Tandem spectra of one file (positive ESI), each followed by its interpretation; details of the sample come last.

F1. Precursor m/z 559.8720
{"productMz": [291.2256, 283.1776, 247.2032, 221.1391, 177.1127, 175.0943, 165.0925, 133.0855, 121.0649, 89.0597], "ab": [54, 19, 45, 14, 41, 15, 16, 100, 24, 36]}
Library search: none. No confident formula. Small ions: 133.0855 C6H13O3+, 121.0649 C8H9O+, 89.0597 C4H9O2+. tR 7.0 min.

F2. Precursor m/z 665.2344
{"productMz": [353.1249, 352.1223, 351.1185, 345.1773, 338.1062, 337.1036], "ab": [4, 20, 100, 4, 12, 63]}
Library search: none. Formula candidates: C25H42N2NaO17+, score 0.08. tR 6.7 min.

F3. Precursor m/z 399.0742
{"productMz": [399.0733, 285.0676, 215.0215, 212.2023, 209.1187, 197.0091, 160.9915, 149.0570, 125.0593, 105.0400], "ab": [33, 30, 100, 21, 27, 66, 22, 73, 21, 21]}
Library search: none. No confident formula. Small ions: 125.0593 C7H9O2+. tR 6.4 min.

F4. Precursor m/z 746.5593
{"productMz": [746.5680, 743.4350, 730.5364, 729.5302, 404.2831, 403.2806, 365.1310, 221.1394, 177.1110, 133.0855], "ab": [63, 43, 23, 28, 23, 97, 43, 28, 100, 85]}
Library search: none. No confident formula. Small ions: 133.0855 C6H13O3+. tR 7.2 min.

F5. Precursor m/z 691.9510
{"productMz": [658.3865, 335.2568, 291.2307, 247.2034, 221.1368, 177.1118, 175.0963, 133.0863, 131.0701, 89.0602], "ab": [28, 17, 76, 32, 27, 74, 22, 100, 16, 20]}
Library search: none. No confident formula. Small ions: 133.0863 C6H13O3+, 131.0701 C6H11O3+, 89.0602 C4H9O2+. tR 7.0 min.

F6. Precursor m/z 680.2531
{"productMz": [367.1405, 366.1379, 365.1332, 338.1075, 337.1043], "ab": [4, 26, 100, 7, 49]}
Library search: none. Formula candidates: C32H42NO15+, score 0.71. Under C32H42NO15+: fragments: 365.1332 C29H17+, 337.1043 C20H17O5+. tR 6.6 min.

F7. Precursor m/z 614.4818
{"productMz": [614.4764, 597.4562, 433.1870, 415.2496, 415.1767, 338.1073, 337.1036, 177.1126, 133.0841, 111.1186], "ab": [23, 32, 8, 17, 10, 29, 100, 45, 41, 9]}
Tentative composition C31H68NO10+. This scan alone may not settle the call. tR 7.3 min.

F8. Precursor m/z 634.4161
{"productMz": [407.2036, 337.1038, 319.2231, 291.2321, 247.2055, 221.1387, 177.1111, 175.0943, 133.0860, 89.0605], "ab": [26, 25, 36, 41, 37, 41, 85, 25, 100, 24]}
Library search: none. No confident formula. Small ions: 133.0860 C6H13O3+. tR 6.8 min.

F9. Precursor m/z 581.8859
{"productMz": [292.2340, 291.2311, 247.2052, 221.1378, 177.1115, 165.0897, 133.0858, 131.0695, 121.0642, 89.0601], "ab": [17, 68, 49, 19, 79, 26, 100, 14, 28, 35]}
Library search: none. No confident formula. Small ions: 133.0858 C6H13O3+, 89.0601 C4H9O2+. tR 7.0 min.

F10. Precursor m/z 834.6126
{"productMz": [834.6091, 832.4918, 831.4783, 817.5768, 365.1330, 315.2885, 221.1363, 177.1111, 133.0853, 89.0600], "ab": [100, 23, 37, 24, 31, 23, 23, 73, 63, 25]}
Tentative composition C41H88NO15+. This scan alone may not settle the call. tR 7.2 min.

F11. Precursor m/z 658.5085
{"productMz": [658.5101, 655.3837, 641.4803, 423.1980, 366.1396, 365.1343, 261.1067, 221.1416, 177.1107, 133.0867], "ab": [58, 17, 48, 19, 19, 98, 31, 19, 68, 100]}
Likely formula C33H68O11 ([M+NH4]+, ion C33H72NO11+). tR 7.3 min.

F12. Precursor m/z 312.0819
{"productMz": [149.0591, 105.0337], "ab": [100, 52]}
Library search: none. Formula candidates: C13H18N3O2S2+, score 0.11. tR 6.5 min.

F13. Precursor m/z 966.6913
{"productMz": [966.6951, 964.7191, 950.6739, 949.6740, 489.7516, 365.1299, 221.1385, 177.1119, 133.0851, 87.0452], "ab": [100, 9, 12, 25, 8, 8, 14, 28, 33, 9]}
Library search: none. No confident formula. tR 7.2 min.

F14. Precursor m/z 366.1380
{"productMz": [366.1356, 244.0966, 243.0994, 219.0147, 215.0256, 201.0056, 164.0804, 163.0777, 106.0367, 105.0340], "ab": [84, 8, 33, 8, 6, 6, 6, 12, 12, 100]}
Tentative composition C14H24NO10+. May be an in-source fragment. Estimated probability 0.53. tR 7.1 min.
Annotated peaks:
  366.1356 precursor
  105.0340 C7H5O+

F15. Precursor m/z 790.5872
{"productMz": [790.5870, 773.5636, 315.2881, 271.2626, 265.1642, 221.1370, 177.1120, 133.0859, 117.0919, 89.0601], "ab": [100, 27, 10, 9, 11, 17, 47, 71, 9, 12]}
Tentative composition C39H84NO14+. Estimated probability 0.67. tR 7.3 min.
Chance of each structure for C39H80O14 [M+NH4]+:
  CCCCCCCCCCCCCOCCOCCOCCOCCOCCOCCOCCOCCOCCOCCOCCOCCOCCO, p=22%
  CC(C)CCCCCCCCCCOCCOCCOCCOCCOCCOCCOCCOCCOCCOCCOCCOCCOCCO, p=4%
  other, p=74%
Annotated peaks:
  773.5636 C39H81O14+
  315.2881 C19H39O3+
  271.2626 C17H35O2+
  265.1642 C12H25O6+
  221.1370 C10H21O5+
  177.1120 C8H17O4+
  133.0859 C6H13O3+
  89.0601 C4H9O2+

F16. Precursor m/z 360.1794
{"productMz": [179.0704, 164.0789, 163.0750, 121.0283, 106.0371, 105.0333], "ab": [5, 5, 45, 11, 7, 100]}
Likely Di(propylene glycol) dibenzoate, CC(COCC(C)OC(=O)c1ccccc1)OC(=O)c1ccccc1 or a close isomer (C20H22O5, [M+NH4]+). Class: Benzene and substituted derivatives. Estimated probability 0.81. tR 7.3 min.
Chance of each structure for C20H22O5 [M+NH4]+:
  Di(propylene glycol) dibenzoate, CC(COCC(C)OC(=O)c1ccccc1)OC(=O)c1ccccc1, p=31%
  2-(2-benzoyloxypropoxy)propyl benzoate, CC(COC(=O)c1ccccc1)OCC(C)OC(=O)c1ccccc1, p=14%
  2-(1-benzoyloxypropan-2-yloxy)propyl benzoate, CC(COC(=O)c1ccccc1)OC(C)COC(=O)c1ccccc1, p=6%
  3-(3-benzoyloxypropoxy)propyl benzoate, O=C(OCCCOCCCOC(=O)c1ccccc1)c1ccccc1, p=4%
  other, p=45%
Annotated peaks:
  179.0704 C10H11O3+
  163.0750 C10H11O2+
  121.0283 C7H5O2+
  105.0333 C7H5O+

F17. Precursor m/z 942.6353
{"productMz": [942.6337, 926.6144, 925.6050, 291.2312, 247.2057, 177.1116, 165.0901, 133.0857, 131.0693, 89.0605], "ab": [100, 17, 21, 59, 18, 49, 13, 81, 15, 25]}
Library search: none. No confident formula. Small ions: 133.0857 C6H13O3+. tR 7.1 min.

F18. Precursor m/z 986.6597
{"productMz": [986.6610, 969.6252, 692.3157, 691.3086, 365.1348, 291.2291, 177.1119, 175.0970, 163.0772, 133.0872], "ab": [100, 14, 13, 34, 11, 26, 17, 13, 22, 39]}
Tentative composition C49H96NO18+. This scan alone may not settle the call. tR 7.1 min.

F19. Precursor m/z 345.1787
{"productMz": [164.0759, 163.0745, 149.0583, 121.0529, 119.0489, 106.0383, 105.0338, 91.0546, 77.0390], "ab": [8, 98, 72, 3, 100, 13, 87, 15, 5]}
Tentative composition C19H25N2O4+. Estimated probability 0.74. tR 6.7 min.
Annotated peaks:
  163.0745 C10H11O2+
  149.0583 C9H9O2+
  119.0489 C8H7O+
  105.0338 C7H5O+
  91.0546 C7H7+
  77.0390 C6H5+

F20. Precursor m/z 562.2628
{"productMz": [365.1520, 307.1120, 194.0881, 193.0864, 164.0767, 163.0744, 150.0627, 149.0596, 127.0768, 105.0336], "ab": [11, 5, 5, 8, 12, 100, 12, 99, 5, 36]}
Likely formula C29H36O10 ([M+NH4]+, ion C29H40NO10+). Class: Benzene and substituted derivatives. Estimated probability 0.89. tR 7.3 min.
Annotated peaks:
  307.1120 C23H15O+
  163.0744 C10H11O2+
  149.0596 C9H9O2+
  105.0336 C7H5O+

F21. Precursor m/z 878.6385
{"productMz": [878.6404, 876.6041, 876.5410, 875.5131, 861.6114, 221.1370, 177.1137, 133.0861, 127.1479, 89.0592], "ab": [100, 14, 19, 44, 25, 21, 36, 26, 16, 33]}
Tentative composition C43H92NO16+. This scan alone may not settle the call. Estimated probability 0.70. tR 7.2 min.
Annotated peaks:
  878.6404 precursor
  861.6114 C43H89O16+
  221.1370 C10H21O5+
  177.1137 C11H15NO+•
  133.0861 C6H13O3+
  127.1479 C9H19+
  89.0592 C4H9O2+

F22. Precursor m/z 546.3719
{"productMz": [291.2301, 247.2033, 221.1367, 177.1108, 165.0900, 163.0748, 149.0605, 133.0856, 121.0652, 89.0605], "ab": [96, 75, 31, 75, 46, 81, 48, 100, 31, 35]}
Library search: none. No confident formula. Small ions: 133.0856 C6H13O3+, 121.0652 C8H9O+. tR 7.0 min.

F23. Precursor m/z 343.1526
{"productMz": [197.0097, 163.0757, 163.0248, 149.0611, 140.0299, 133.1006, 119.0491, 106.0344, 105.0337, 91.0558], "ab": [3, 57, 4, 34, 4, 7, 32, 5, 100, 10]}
Likely Di(propylene glycol) dibenzoate, CC(COCC(C)OC(=O)c1ccccc1)OC(=O)c1ccccc1 or a close isomer (C20H22O5, [M+H]+). Estimated probability 0.87. tR 6.7 min.
Chance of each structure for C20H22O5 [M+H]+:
  Di(propylene glycol) dibenzoate, CC(COCC(C)OC(=O)c1ccccc1)OC(=O)c1ccccc1, p=45%
  2-(2-benzoyloxypropoxy)propyl benzoate, CC(COC(=O)c1ccccc1)OCC(C)OC(=O)c1ccccc1, p=10%
  3-(3-benzoyloxypropoxy)propyl benzoate, O=C(OCCCOCCCOC(=O)c1ccccc1)c1ccccc1, p=8%
  2-(1-benzoyloxypropan-2-yloxy)propyl benzoate, CC(COC(=O)c1ccccc1)OC(C)COC(=O)c1ccccc1, p=3%
  other, p=34%
Annotated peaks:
  163.0757 C10H11O2+
  133.1006 C10H13+
  119.0491 C8H7O+
  105.0337 C7H5O+

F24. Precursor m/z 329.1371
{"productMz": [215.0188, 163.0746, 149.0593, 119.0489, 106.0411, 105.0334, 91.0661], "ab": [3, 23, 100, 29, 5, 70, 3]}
Tentatively 2-(2-benzoyloxyethoxy)ethyl 4-methylbenzoate, Cc1ccc(C(=O)OCCOCCOC(=O)c2ccccc2)cc1 (C19H20O5, [M+H]+). Class: Benzene and substituted derivatives. Estimated probability 0.57. tR 6.7 min.
Chance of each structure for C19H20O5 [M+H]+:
  2-(2-benzoyloxyethoxy)ethyl 4-methylbenzoate, Cc1ccc(C(=O)OCCOCCOC(=O)c2ccccc2)cc1, p=57%
  other, p=43%
Annotated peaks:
  163.0746 C10H11O2+
  149.0593 C9H9O2+
  119.0489 C8H7O+
  105.0334 C7H5O+

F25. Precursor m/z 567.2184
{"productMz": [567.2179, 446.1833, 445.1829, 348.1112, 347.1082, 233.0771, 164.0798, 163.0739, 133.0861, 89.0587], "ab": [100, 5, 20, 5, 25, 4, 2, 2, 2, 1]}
Likely formula C29H36O10 ([M+Na]+, ion C29H36NaO10+). Estimated probability 0.82. tR 7.3 min.
Annotated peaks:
  567.2179 precursor
  347.1082 C16H20NaO7+
  233.0771 C11H14NaO4+
  163.0739 C10H11O2+
  133.0861 C6H13O3+
  89.0587 C4H9O2+

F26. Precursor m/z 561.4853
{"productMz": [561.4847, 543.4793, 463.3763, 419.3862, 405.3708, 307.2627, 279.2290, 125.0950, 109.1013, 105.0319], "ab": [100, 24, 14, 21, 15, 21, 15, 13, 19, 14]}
Tentative composition C36H65O4+. tR 7.2 min.

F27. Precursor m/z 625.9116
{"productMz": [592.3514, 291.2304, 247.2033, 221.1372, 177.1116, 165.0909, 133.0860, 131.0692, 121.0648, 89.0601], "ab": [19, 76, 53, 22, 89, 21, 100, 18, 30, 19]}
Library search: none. No confident formula. Small ions: 133.0860 C6H13O3+, 121.0648 C8H9O+, 89.0601 C4H9O2+. tR 7.0 min.

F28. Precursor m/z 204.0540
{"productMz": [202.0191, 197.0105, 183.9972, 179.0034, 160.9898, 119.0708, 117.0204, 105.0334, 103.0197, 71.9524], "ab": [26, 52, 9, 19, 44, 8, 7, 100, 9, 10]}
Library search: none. No confident formula. tR 6.5 min.

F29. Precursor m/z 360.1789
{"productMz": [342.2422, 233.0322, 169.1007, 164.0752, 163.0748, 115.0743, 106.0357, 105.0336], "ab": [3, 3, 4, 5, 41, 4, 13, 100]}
The ion is C20H26NO5+. This scan alone may not settle the call. Estimated probability 0.96. tR 6.7 min.
Annotated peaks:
  163.0748 C10H11O2+
  105.0336 C7H5O+

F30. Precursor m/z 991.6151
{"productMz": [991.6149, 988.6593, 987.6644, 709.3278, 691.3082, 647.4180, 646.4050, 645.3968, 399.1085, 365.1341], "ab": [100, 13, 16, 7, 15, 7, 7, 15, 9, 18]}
Tentative composition C49H92NaO18+. This ion alone may not settle the call. tR 7.1 min.

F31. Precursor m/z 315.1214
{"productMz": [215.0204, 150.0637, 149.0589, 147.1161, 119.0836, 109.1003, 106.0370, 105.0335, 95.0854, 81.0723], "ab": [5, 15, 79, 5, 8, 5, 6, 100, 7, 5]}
Tentatively Diethylene glycol dibenzoate, O=C(OCCOCCOC(=O)c1ccccc1)c1ccccc1 (C18H18O5, [M+H]+). Class: Benzene and substituted derivatives. This scan alone may not settle the call. Estimated probability 0.68. tR 7.2 min.
Chance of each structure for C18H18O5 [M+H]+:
  Diethylene glycol dibenzoate, O=C(OCCOCCOC(=O)c1ccccc1)c1ccccc1, p=68%
  other, p=32%
Annotated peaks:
  149.0589 C9H9O2+
  147.1161 C11H15+
  109.1003 C8H13+
  105.0335 C7H5O+
  95.0854 C7H11+

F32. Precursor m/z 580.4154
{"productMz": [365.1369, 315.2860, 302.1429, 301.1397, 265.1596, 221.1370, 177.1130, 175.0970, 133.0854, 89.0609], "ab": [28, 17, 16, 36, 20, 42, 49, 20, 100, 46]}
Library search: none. No confident formula. tR 7.3 min.

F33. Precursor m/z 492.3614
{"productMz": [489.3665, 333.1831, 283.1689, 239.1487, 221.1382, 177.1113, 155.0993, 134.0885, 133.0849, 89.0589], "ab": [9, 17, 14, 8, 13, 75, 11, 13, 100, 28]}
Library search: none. No confident formula. Small ions: 89.0589 C4H9O2+. tR 7.4 min.

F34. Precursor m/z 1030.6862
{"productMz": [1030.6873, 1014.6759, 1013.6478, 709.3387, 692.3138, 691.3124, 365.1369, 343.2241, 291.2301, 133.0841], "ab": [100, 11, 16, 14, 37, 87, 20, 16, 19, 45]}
Tentative composition C51H100NO19+. tR 7.1 min.

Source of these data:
Organism: Homo sapiens
Acquired on: maXis
Study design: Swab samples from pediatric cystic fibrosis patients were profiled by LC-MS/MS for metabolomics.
Clinical group: pediatric cystic fibrosis
Method: maXis LC-MS/MS
Dataset: Pediatric CF samples
Accession: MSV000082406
